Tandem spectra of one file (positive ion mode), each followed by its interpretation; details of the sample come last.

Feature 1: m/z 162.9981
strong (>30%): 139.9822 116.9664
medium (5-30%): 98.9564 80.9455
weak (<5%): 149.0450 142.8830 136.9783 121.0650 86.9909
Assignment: Reads as inorganic or metal-containing ion. Confidence 0.80. Retention 0.6 min.

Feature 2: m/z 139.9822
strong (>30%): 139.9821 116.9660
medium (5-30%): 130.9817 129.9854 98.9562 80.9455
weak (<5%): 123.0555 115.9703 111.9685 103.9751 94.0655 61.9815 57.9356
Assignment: Reads as inorganic or metal-containing ion. Confidence 0.80. Retention 0.7 min.

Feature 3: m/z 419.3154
strong (>30%): 149.0233 [C8H5O3+] 85.1017 [C6H13+] 71.0861 [C5H11+] 57.0705 [C4H9+]
weak (<5%): 229.9869 82.0964 63.0665
Assignment: C26H43O4+; most likely C26H42O4 as [M+H]+. No structure assigned. Likely class: Benzene and substituted derivatives. Confidence 0.98. Retention 0.7 min.
Ranked candidates for C26H42O4 [M+H]+: Diisononyl phthalate, CC(C)CCCCCCOC(=O)c1ccccc1C(=O)OCCCCCCC(C)C (0.30); Bis(3,5,5-trimethylhexyl) phthalate, CC(CCOC(=O)c1ccccc1C(=O)OCCC(C)CC(C)(C)C)CC(C)(C)C (0.05); bis(2,4-dimethylheptyl) benzene-1,2-dicarboxylate, CCCC(C)CC(C)COC(=O)c1ccccc1C(=O)OCC(C)CC(C)CCC (0.03); none of these (0.62)

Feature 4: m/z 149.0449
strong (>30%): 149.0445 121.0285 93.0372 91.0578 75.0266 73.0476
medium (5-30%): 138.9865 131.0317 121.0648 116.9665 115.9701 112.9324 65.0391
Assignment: No confident formula. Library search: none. Retention 0.8 min.

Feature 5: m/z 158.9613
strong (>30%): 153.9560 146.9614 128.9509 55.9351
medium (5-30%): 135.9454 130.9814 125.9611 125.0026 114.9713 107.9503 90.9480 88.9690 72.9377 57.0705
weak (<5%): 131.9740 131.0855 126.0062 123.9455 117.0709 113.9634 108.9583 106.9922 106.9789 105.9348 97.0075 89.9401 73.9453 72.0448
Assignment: Reads as inorganic or metal-containing ion. Confidence 0.80. Retention 0.8 min.

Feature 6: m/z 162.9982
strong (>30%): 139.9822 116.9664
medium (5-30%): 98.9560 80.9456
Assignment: Reads as inorganic or metal-containing ion. Confidence 0.80. Retention 1.0 min.

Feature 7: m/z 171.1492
strong (>30%): 171.1491 [precursor] 89.0714 [C3H9N2O+ (loss of C6H10)] 72.0450 [C3H6NO+ (loss of C6H13N)]
medium (5-30%): 100.1124 [C6H14N+ (loss of C3H5NO)] 83.0860 [C6H11+ (loss of C3H8N2O)] 55.0549 [C4H7+]
weak (<5%): 164.0033 142.1460 128.0841 113.1074 96.9964 69.0706
Assignment: C9H19N2O+; most likely C9H18N2O as [M+H]+. No structure assigned. Confidence 0.89. Retention 1.1 min.
Ranked candidates for C9H18N2O [M+H]+: 3-Cyclohexyl-1,1-dimethylurea, CN(C)C(=O)NC1CCCCC1 (0.28); none of these (0.72)

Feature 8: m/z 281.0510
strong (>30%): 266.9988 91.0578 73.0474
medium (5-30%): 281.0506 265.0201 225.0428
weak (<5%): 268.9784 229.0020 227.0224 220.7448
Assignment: Reads as siloxane background ion. Confidence 0.95. Retention 1.3 min.

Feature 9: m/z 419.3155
strong (>30%): 149.0234 [C8H5O3+] 85.1017 [C6H13+] 71.0861 [C5H11+] 57.0705 [C4H9+]
medium (5-30%): 218.8169
weak (<5%): 363.7903 329.7420 303.3179 218.8448 218.7900 72.0147
Assignment: C26H43O4+; most likely C26H42O4 as [M+H]+. No structure assigned. Likely class: Benzene and substituted derivatives. Confidence 0.96. Retention 1.3 min.
Ranked candidates for C26H42O4 [M+H]+: Diisononyl phthalate, CC(C)CCCCCCOC(=O)c1ccccc1C(=O)OCCCCCCC(C)C (0.30); Bis(3,5,5-trimethylhexyl) phthalate, CC(CCOC(=O)c1ccccc1C(=O)OCCC(C)CC(C)(C)C)CC(C)(C)C (0.05); bis(2,4-dimethylheptyl) benzene-1,2-dicarboxylate, CCCC(C)CC(C)COC(=O)c1ccccc1C(=O)OCC(C)CC(C)CCC (0.03); none of these (0.62)

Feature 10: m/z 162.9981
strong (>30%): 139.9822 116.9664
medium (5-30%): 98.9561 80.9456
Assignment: Reads as inorganic or metal-containing ion. Confidence 0.80. Retention 1.3 min.

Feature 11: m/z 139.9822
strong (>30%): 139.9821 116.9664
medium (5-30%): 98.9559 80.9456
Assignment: Reads as inorganic or metal-containing ion. Confidence 0.80. Retention 1.4 min.

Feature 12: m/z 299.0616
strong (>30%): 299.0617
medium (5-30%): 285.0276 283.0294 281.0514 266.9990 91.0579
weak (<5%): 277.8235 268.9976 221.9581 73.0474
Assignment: Reads as metal adduct ion. Confidence 0.52. Retention 1.4 min.

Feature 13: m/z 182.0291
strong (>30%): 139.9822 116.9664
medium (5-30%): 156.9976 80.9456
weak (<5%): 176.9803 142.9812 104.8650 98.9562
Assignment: Reads as inorganic or metal-containing ion. Confidence 0.80. Retention 1.5 min.

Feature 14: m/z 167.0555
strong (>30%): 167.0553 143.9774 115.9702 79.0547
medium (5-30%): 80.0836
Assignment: Reads as inorganic or metal-containing ion. A better scan would help confirm this. Confidence 0.78. Retention 1.5 min.

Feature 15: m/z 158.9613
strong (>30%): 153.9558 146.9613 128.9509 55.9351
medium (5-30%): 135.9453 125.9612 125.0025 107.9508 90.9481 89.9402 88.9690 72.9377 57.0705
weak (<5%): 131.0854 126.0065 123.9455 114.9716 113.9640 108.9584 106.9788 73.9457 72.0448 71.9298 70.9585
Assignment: Reads as inorganic or metal-containing ion. Confidence 0.80. Retention 1.7 min.

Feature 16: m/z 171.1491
strong (>30%): 171.1491 [precursor] 89.0714 [C3H9N2O+ (loss of C6H10)] 72.0450 [C3H6NO+ (loss of C6H13N)]
medium (5-30%): 100.1125 [C6H14N+ (loss of C3H5NO)] 83.0861 [C6H11+ (loss of C3H8N2O)] 55.0549 [C4H7+]
weak (<5%): 148.9772 142.1466 113.1078 72.0811
Assignment: C9H19N2O+; most likely C9H18N2O as [M+H]+. No structure assigned. Confidence 0.90. Retention 1.7 min.
Ranked candidates for C9H18N2O [M+H]+: 3-Cyclohexyl-1,1-dimethylurea, CN(C)C(=O)NC1CCCCC1 (0.28); none of these (0.72)

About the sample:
Mass spectrometer: Q Exactive HF
Sample: run type: blank; method: C18 LC-MS positive mode, Q Exactive HF, DDA
Study: Botrytis-Bacillus - Interaction
Accession: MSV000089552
